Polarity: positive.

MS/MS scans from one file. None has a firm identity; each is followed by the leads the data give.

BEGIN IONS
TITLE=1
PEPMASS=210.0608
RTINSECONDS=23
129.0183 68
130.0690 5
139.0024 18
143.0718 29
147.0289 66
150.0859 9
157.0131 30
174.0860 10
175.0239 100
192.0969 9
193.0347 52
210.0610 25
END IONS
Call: [M+NH4]+ of C6H8O7, probably Citric acid, O=C(O)CC(O)(CC(=O)O)C(=O)O. Class: Carboxylic acids and derivatives.
Peak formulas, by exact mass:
129.0183 C5H5O4+ (loss of CH7NO3)
147.0289 C5H7O5+ (loss of CH5NO2)
157.0131 C6H5O5+ (loss of 2 H2O + NH3)
175.0239 C6H7O6+ (loss of H2O + NH3)
193.0347 C6H9O7+ (loss of NH3)
210.0610 C6H12NO7+ precursor
Structure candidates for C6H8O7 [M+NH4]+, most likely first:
82% Citric acid, O=C(O)CC(O)(CC(=O)O)C(=O)O
3% Isocitric acid, O=C(O)CC(C(=O)O)C(O)C(=O)O
15% none of these

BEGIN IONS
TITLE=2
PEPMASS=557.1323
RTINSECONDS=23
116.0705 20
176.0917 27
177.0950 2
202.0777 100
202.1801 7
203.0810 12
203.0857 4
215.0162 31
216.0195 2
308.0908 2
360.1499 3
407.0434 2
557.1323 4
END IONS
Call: Ion formula probably C18H30NaO18+. This scan alone may not settle the call.
Peak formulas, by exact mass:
202.0777 C16H10+•
203.0857 C16H11+
215.0162 C6H8NaO7+
557.1323 C18H30NaO18+ precursor

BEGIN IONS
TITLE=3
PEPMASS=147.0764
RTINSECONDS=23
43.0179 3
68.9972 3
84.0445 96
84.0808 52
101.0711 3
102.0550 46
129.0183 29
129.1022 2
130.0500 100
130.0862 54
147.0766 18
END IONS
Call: [M+H]+ of C5H10N2O3, probably Glutamine, NC(=O)CCC(N)C(=O)O. Class: Carboxylic acids and derivatives.
Peak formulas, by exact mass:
84.0445 C4H6NO+ (loss of CH5NO2)
102.0550 C4H8NO2+ (loss of CH3NO)
130.0500 C5H8NO3+ (loss of NH3)
147.0766 C5H11N2O3+ precursor
Structure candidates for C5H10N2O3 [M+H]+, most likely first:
88% Glutamine, NC(=O)CCC(N)C(=O)O
12% none of these
